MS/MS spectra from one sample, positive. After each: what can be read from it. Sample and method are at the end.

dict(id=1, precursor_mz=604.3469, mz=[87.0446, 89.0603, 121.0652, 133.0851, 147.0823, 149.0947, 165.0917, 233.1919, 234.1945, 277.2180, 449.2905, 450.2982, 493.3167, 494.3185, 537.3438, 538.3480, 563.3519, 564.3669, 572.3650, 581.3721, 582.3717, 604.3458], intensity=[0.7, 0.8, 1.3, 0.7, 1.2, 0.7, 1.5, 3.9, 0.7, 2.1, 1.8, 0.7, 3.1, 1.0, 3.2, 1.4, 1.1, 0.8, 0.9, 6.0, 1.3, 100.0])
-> Small ions: 89.0603 C4H9O2+, 87.0446 C4H7O2+. tR 9.0 min.

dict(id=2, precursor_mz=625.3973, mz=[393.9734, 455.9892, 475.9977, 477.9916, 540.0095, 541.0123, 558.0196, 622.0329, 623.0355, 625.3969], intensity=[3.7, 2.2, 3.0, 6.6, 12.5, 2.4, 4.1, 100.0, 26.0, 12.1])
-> The ion is C32H58NaO10+. Another ion of the same compound would help confirm this. Much of the strong signal is not assigned to this ion. tR 9.2 min.

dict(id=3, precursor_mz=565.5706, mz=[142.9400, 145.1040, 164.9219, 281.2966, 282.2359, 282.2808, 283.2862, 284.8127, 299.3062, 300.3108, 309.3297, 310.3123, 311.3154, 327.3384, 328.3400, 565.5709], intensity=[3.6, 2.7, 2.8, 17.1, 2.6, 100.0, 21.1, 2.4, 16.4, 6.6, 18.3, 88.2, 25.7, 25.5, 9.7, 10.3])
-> Likely N-[2-(hexadecanoylamino)ethyl]octadecanamide, CCCCCCCCCCCCCCCCCC(=O)NCCNC(=O)CCCCCCCCCCCCCCC or a close isomer (C36H72N2O2, [M+H]+). Estimated probability 0.73. tR 9.3 min.
Structure candidates for C36H72N2O2 [M+H]+, most likely first: N-[2-(hexadecanoylamino)ethyl]octadecanamide, CCCCCCCCCCCCCCCCCC(=O)NCCNC(=O)CCCCCCCCCCCCCCC 73% | something else 27%
Peaks: 281.2966 C18H37N2+ | 282.2808 C18H36NO+ | 299.3062 C18H39N2O+ | 310.3123 C20H40NO+ | 327.3384 C20H43N2O+ | 565.5709 precursor

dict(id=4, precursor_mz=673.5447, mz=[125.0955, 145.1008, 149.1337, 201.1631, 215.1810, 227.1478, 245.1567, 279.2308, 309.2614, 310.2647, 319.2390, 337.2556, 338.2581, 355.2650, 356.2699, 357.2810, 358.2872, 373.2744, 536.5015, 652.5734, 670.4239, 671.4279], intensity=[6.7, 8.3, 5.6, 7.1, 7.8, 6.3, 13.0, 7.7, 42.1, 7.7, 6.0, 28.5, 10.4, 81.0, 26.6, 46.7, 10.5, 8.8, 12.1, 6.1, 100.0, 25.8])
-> The ion is C42H73O6+. This scan alone may not settle the call. tR 9.3 min.

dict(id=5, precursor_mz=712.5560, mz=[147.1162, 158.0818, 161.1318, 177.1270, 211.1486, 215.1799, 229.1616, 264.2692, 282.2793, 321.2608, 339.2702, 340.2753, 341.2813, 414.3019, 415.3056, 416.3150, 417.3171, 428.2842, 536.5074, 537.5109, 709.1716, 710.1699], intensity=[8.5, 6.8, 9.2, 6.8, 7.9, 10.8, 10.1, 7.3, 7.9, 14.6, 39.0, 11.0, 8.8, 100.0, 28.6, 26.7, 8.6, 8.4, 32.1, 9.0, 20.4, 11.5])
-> Ion C44H74NO6+, likely [M+H]+ of C44H73NO6; structure open. This scan alone may not settle the call. Estimated probability 0.76. tR 9.3 min.
Structure candidates for C44H73NO6 [M+H]+, most likely first: CCCCCC=CCC=CCCCCCCCC(=O)OC1CCC2(C)C(CCC3C2CC(O)C2(C)C(C(C)CCC(=O)NCC(=O)O)CCC32)C1 34% | CCCCCC=CCC=CCCCCCCCC(=O)OC1CCC2(C)C(C1)CC(O)C1C2CCC2(C)C(C(C)CCC(=O)NCC(=O)O)CCC12 (in silico) 4% | something else 62%
Peaks: 147.1162 C11H15+ | 158.0818 C7H12NO3+ | 161.1318 C12H17+ | 177.1270 C12H17O+ | 211.1486 C16H19+ | 215.1799 C16H23+ | 264.2692 C18H34N+ | 282.2793 C18H36NO+ | 321.2608 C17H37O5+ | 339.2702 C24H35O+ | 341.2813 C24H37O+ | 414.3019 C26H40NO3+ | 416.3150 C26H42NO3+ | 536.5074 C34H66NO3+

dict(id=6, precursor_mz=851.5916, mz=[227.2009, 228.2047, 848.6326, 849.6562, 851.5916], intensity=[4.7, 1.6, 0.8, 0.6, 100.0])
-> Likely CCCCCCCCCCCC(=O)OCCOCCOCCOCCOCCOCCOCCOCCOCCOCCOc1ccc(CCCCCCCC)cc1 or a close isomer (C46H84O12, [M+Na]+). Another ion of the same compound would help confirm this. Estimated probability 0.70. tR 9.4 min.
Peaks: 227.2009 C14H27O2+ | 851.5916 precursor

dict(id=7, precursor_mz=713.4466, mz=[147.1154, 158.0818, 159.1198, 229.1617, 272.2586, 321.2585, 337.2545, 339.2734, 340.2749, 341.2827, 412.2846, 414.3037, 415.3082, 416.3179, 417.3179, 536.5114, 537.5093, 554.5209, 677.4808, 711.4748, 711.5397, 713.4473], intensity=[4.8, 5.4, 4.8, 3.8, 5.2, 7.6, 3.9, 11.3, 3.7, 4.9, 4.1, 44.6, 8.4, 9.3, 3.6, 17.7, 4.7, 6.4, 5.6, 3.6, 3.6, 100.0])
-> Best ion formula, uncertain: C36H66NaO12+. Another ion of the same compound would help confirm this. tR 9.4 min.

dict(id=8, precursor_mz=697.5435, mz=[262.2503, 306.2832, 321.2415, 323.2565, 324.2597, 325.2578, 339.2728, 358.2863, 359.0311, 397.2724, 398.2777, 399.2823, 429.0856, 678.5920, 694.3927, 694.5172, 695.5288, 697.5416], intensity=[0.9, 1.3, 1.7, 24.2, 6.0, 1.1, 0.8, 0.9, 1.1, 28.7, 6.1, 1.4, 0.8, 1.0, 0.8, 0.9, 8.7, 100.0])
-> Ion C42H74NaO6+, likely [M+Na]+ of C42H74O6; structure open. Estimated probability 0.80. tR 9.4 min.
Structure candidates for C42H74O6 [M+Na]+, most likely first: CCCCCCC(O)CCCCCCCCCCC(=O)OC1CCC2(C)C(CCC3C2CC(O)C2(C)C(C(C)CCC(=O)O)CCC32)C1 (in silico) 14% | CCCCCCC(O)CCCCCCCCCCC(=O)OC1CCC2(C)C(C1)CC(O)C1C2CCC2(C)C(C(C)CCC(=O)O)CCC12 (in silico) 4% | something else 82%
Peaks: 397.2724 C24H38NaO3+ | 697.5416 precursor

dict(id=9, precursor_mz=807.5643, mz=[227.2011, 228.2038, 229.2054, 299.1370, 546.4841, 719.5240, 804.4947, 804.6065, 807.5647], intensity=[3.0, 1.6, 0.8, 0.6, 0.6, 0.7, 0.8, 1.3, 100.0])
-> The ion is C44H80NaO11+. Another ion of the same compound would help confirm this. tR 9.5 min.

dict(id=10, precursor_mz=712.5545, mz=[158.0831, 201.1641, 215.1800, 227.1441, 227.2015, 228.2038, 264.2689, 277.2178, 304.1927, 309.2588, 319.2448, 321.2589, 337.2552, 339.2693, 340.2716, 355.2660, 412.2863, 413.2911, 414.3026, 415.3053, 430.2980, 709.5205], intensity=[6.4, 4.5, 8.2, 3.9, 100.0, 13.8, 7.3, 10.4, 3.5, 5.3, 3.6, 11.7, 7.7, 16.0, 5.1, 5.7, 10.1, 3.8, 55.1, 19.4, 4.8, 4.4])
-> Ion C44H74NO6+, likely [M+H]+ of C44H73NO6; structure open. This scan alone may not settle the call. Estimated probability 0.79. tR 9.5 min.
Structure candidates for C44H73NO6 [M+H]+, most likely first: CCCCCC=CCC=CCCCCCCCC(=O)OC1CCC2(C)C(CCC3C2CC(O)C2(C)C(C(C)CCC(=O)NCC(=O)O)CCC32)C1 34% | CCCCCC=CCC=CCCCCCCCC(=O)OC1CCC2(C)C(C1)CC(O)C1C2CCC2(C)C(C(C)CCC(=O)NCC(=O)O)CCC12 (in silico) 4% | something else 62%
Peaks: 201.1641 C15H21+ | 215.1800 C16H23+ | 227.2015 C14H27O2+ | 264.2689 C18H34N+ | 277.2178 C18H29O2+ | 309.2588 C23H33+ | 321.2589 C24H33+ | 339.2693 C24H35O+ | 355.2660 C24H35O2+ | 412.2863 C26H38NO3+ | 414.3026 C26H40NO3+ | 430.2980 C26H40NO4+

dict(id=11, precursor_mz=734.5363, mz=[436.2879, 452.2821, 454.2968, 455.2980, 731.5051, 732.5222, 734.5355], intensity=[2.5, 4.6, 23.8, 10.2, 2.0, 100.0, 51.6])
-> Best ion formula, uncertain: C44H73NNaO6+. This scan alone may not settle the call. tR 9.5 min.

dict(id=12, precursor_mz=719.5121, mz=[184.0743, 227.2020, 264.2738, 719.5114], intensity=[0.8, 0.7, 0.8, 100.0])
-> Best ion formula, uncertain: C41H72N2O6P+. Estimated probability 0.53. tR 9.5 min.
Peaks: 227.2020 C14H27O2+ | 719.5114 precursor

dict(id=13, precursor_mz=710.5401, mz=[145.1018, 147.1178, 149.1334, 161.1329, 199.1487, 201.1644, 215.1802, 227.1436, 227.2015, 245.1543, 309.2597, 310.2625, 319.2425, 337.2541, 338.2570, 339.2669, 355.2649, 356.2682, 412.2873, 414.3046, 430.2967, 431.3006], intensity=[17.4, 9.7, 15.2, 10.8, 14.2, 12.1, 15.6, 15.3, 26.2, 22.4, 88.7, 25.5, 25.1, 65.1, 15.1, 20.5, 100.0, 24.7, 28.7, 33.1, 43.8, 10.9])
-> Ion C44H72NO6+, likely [M+H]+ of C44H71NO6; structure open. Class: Steroids and steroid derivatives. This scan alone may not settle the call. Estimated probability 0.88. tR 9.6 min.
Structure candidates for C44H71NO6 [M+H]+, most likely first: CCCCCC=CCC=CCCCCCCCC(=O)OC1CCC2(C)C(CCC3C2CC(=O)C2(C)C(C(C)CCC(=O)NCC(=O)O)CCC32)C1 (in silico) 17% | something else 83%
Peaks: 145.1018 C11H13+ | 147.1178 C11H15+ | 149.1334 C11H17+ | 161.1329 C12H17+ | 199.1487 C15H19+ | 201.1644 C15H21+ | 215.1802 C16H23+ | 227.1436 C16H19O+ | 227.2015 C14H27O2+ | 245.1543 C16H21O2+ | 309.2597 C23H33+ | 319.2425 C24H31+ | 337.2541 C24H33O+ | 339.2669 C24H35O+ | 355.2649 C24H35O2+ | 412.2873 C26H38NO3+ | 430.2967 C26H40NO4+

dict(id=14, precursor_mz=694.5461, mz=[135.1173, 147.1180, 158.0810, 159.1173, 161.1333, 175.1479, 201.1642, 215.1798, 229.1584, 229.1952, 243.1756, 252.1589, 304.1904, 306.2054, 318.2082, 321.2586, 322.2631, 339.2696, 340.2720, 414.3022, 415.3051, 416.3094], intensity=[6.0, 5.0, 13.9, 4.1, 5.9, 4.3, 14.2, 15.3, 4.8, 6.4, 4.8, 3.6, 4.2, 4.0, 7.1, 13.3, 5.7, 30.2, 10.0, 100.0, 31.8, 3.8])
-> Tentatively CCCCCC=CCC=CCCCCCCCC(=O)OC1CCC2(C)C(CCC3C2CC(O)C2(C)C(C(C)CCC(=O)NCC(=O)O)CCC32)C1 or a related isomer (C44H73NO6, [M+H-H2O]+). This scan alone may not settle the call. Estimated probability 0.52. tR 9.6 min.
Structure candidates for C44H73NO6 [M+H-H2O]+, most likely first: CCCCCC=CCC=CCCCCCCCC(=O)OC1CCC2(C)C(CCC3C2CC(O)C2(C)C(C(C)CCC(=O)NCC(=O)O)CCC32)C1 52% | something else 48%
Peaks: 135.1173 C10H15+ | 147.1180 C11H15+ | 158.0810 C7H12NO3+ | 159.1173 C12H15+ | 161.1333 C12H17+ | 175.1479 C13H19+ | 201.1642 C15H21+ | 215.1798 C16H23+ | 229.1584 C16H21O+ | 229.1952 C17H25+ | 243.1756 C17H23O+ | 304.1904 C18H26NO3+ | 306.2054 C18H28NO3+ | 318.2082 C19H28NO3+ | 321.2586 C24H33+ | 339.2696 C24H35O+ | 414.3022 C26H40NO3+

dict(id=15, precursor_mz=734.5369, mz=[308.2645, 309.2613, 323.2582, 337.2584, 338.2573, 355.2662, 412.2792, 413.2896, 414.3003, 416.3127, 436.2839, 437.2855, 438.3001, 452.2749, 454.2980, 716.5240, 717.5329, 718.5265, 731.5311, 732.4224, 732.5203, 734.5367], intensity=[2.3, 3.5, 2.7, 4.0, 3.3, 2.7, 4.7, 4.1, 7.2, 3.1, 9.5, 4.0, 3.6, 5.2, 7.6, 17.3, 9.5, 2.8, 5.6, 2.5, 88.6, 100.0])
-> Best ion formula, uncertain: C44H73NNaO6+. This scan alone may not settle the call. tR 9.6 min.

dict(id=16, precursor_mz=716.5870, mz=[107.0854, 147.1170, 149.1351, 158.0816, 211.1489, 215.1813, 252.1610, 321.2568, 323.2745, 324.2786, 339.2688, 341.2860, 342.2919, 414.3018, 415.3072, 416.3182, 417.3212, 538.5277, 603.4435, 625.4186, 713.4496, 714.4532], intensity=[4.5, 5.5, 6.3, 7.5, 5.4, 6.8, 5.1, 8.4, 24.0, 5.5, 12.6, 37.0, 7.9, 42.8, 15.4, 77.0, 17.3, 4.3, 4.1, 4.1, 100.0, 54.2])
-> Ion C44H78NO6+, likely [M+H]+ of C44H77NO6; structure open. Class: Steroids and steroid derivatives. This scan alone may not settle the call. Estimated probability 0.84. tR 9.7 min.
Structure candidates for C44H77NO6 [M+H]+, most likely first: CCCCCCC(O)CCCCCCCCCCC(=O)OC1CCC2(C)C(CCC3C2CCC2(C)C(C(C)CCC(=O)NCC(=O)O)CCC32)C1 (in silico) 14% | something else 86%
Peaks: 107.0854 C8H11+ | 147.1170 C11H15+ | 158.0816 C7H12NO3+ | 211.1489 C16H19+ | 215.1813 C16H23+ | 252.1610 C14H22NO3+ | 321.2568 C24H33+ | 323.2745 C24H35+ | 339.2688 C24H35O+ | 341.2860 C24H37O+ | 414.3018 C26H40NO3+ | 416.3182 C26H42NO3+

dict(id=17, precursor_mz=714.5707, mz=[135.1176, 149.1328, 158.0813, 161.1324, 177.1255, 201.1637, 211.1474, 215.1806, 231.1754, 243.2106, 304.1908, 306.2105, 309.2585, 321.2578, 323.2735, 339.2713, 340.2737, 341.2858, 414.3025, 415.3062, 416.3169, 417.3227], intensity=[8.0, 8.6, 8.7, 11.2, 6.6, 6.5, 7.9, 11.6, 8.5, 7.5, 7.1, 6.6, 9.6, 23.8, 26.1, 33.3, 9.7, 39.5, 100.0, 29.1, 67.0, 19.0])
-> Best ion formula, uncertain: C44H76NO6+. Estimated probability 0.69. tR 9.7 min.
Structure candidates for C44H75NO6 [M+H]+, most likely first: CCCCCCCCC=CCCCCCCCC(=O)OC1CCC2(C)C(CCC3C2CC(O)C2(C)C(C(C)CCC(=O)NCC(=O)O)CCC32)C1 (in silico) 8% | CCCCCCC(O)CC=CCCCCCCCC(=O)OC1CCC2(C)C(CCC3C2CCC2(C)C(C(C)CCC(=O)NCC(=O)O)CCC32)C1 (in silico) 6% | something else 86%
Peaks: 135.1176 C10H15+ | 149.1328 C11H17+ | 158.0813 C7H12NO3+ | 161.1324 C12H17+ | 177.1255 C12H17O+ | 201.1637 C15H21+ | 211.1474 C16H19+ | 215.1806 C16H23+ | 231.1754 C16H23O+ | 243.2106 C18H27+ | 304.1908 C18H26NO3+ | 309.2585 C23H33+ | 321.2578 C24H33+ | 323.2735 C24H35+ | 341.2858 C24H37O+ | 414.3025 C26H40NO3+ | 416.3169 C26H42NO3+

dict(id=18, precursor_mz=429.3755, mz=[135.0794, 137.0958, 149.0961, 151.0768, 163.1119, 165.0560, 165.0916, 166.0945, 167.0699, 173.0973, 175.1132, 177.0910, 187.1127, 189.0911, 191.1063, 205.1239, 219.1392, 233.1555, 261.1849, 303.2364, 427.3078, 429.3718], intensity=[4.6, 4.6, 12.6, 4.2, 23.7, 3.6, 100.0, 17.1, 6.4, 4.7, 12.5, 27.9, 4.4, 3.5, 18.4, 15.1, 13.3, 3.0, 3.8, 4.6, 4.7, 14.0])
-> The ion is C29H49O2+. Class: Prenol lipids. This scan alone may not settle the call. Estimated probability 0.94. tR 9.7 min.
Structure candidates for C29H48O2 [M+H]+, most likely first: C=C(C)CCCC(C)CCCC(C)CCCC1(C)CCc2c(C)c(O)c(C)c(C)c2O1 30% | C=C(C)C(CCC(C)CCCC(C)C)CCC1(C)CCc2c(C)c(O)c(C)c(C)c2O1 3% | something else 67%
Peaks: 135.0794 C9H11O+ | 137.0958 C9H13O+ | 149.0961 C10H13O+ | 151.0768 C9H11O2+ | 163.1119 C11H15O+ | 165.0916 C10H13O2+ | 173.0973 C12H13O+ | 175.1132 C12H15O+ | 177.0910 C11H13O2+ | 187.1127 C13H15O+ | 191.1063 C12H15O2+ | 205.1239 C13H17O2+ | 219.1392 C14H19O2+ | 429.3718 precursor

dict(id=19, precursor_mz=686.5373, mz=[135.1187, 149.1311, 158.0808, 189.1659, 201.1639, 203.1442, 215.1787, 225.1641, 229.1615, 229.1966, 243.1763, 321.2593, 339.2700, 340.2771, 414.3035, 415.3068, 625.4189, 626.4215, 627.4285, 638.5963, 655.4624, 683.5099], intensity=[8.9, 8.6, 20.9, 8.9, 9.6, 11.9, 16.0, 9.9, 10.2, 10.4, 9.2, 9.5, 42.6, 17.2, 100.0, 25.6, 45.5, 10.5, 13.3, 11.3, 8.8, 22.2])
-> Ion C42H72NO6+, likely [M+H]+ of C42H71NO6; structure open. Class: Steroids and steroid derivatives. Estimated probability 0.86. tR 9.7 min.
Structure candidates for C42H71NO6 [M+H]+, most likely first: CCCCCCC=CCCCCCCCC(=O)OC1CCC2(C)C(CCC3C2CC(O)C2(C)C(C(C)CCC(=O)NCC(=O)O)CCC32)C1 48% | CCCCCCC=CCCCCCCCC(=O)OC1CCC2(C)C(C1)CC(O)C1C2CCC2(C)C(C(C)CCC(=O)NCC(=O)O)CCC12 (in silico) 4% | something else 48%
Peaks: 149.1311 C11H17+ | 158.0808 C7H12NO3+ | 201.1639 C15H21+ | 203.1442 C14H19O+ | 215.1787 C16H23+ | 225.1641 C17H21+ | 229.1966 C17H25+ | 243.1763 C17H23O+ | 321.2593 C24H33+ | 339.2700 C24H35O+ | 414.3035 C26H40NO3+

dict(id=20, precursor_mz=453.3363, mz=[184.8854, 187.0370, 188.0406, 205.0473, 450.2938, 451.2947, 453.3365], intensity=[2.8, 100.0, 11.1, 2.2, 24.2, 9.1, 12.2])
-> Best ion formula, uncertain: C28H46NaO3+. Estimated probability 0.58. tR 9.7 min.
Structure candidates for C28H46O3 [M+Na]+, most likely first: Cc1c(O)cc2c(c1C=O)OC(C)(CCCC(C)CCCC(C)CCCC(C)C)CC2 11% | Cc1cc(O)c(C=O)c2c1OC(C)(CCCC(C)CCCC(C)CCCC(C)C)CC2 10% | CC(=O)c1c(O)ccc2c1OC(C)(CCCC(C)CCCC(C)CCCC(C)C)CC2 6% | CC(=O)c1cc2c(cc1O)OC(C)(CCCC(C)CCCC(C)CCCC(C)C)CC2 4% | something else 69%

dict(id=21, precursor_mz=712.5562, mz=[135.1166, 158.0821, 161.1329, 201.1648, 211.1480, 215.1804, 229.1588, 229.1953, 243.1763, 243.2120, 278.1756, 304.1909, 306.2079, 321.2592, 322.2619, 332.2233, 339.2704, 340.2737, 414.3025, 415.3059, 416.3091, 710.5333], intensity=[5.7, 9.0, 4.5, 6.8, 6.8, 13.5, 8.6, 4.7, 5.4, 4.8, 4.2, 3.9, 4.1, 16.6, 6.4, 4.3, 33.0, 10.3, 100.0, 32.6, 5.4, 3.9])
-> Tentatively CCCCCC=CCC=CCCCCCCCC(=O)OC1CCC2(C)C(CCC3C2CC(O)C2(C)C(C(C)CCC(=O)NCC(=O)O)CCC32)C1 or a related isomer (C44H73NO6, [M+H]+). Class: Steroids and steroid derivatives. Estimated probability 0.59. tR 9.8 min.
Structure candidates for C44H73NO6 [M+H]+, most likely first: CCCCCC=CCC=CCCCCCCCC(=O)OC1CCC2(C)C(CCC3C2CC(O)C2(C)C(C(C)CCC(=O)NCC(=O)O)CCC32)C1 59% | something else 41%
Peaks: 135.1166 C10H15+ | 158.0821 C7H12NO3+ | 161.1329 C12H17+ | 201.1648 C15H21+ | 211.1480 C16H19+ | 215.1804 C16H23+ | 229.1588 C16H21O+ | 229.1953 C17H25+ | 243.1763 C17H23O+ | 243.2120 C18H27+ | 278.1756 C16H24NO3+ | 306.2079 C18H28NO3+ | 321.2592 C24H33+ | 332.2233 C20H30NO3+ | 339.2704 C24H35O+ | 414.3025 C26H40NO3+

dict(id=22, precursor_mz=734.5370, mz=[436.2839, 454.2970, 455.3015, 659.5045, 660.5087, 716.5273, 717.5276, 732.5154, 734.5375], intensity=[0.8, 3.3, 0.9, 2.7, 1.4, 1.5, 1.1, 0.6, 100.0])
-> Tentatively CCCCCC=CCC=CCCCCCCCC(=O)OC1CCC2(C)C(CCC3C2CC(O)C2(C)C(C(C)CCC(=O)NCC(=O)O)CCC32)C1 or a related isomer (C44H73NO6, [M+Na]+). Class: Steroids and steroid derivatives. Estimated probability 0.54. tR 9.8 min.
Structure candidates for C44H73NO6 [M+Na]+, most likely first: CCCCCC=CCC=CCCCCCCCC(=O)OC1CCC2(C)C(CCC3C2CC(O)C2(C)C(C(C)CCC(=O)NCC(=O)O)CCC32)C1 54% | CCCCCC=CCC=CCCCCCCCC(=O)OC1CCC2(C)C(C1)CC(O)C1C2CCC2(C)C(C(C)CCC(=O)NCC(=O)O)CCC12 (in silico) 5% | something else 41%
Peaks: 454.2970 C28H40NO4+ | 716.5273 C44H71NNaO5+ (loss of H2O) | 734.5375 precursor

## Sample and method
Organism or sample type: Homo sapiens
Acquired on: maXis
Preparation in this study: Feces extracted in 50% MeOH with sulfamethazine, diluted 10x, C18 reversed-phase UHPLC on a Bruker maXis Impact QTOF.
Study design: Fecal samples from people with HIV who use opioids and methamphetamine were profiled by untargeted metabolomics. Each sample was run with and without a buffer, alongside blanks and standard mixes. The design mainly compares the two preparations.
Sample metadata: material: feces; method: C18 RP-UHPLC, Bruker maXis Impact; extract: 50% methanol; clinical group: HIV infection with opioid and methamphetamine addiction; treatment: with buffer
Title: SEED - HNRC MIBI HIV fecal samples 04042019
